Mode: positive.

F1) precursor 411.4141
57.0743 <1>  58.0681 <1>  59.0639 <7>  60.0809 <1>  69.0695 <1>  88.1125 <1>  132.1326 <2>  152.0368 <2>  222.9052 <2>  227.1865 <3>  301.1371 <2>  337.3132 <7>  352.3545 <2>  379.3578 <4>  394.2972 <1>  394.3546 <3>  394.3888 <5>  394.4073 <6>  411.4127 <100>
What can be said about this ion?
Neutral losses: NH3 to 394.3888. Small ions: 88.1125 C5H14N+, 69.0695 C5H9+, 60.0809 C3H10N+. It comes off at 5.5 min.

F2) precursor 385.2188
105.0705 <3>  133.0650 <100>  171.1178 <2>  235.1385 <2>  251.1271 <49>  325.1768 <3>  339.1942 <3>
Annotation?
Unknown. It comes off at 0.9 min.

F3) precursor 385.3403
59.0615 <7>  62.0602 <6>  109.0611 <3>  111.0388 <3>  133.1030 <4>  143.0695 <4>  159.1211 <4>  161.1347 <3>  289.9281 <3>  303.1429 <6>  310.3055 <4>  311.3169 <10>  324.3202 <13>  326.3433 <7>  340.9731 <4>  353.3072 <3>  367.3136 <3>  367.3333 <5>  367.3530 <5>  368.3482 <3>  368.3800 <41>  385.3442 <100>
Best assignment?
Small ions: 62.0602 C2H8NO+, 59.0615 C2H7N2+. It comes off at 5.1 min.

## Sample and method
Source: Mus musculus
This injection: strain: C57BL/6; time: 24 weeks of age; treatment: control diet; material: sciatic nerve
Study: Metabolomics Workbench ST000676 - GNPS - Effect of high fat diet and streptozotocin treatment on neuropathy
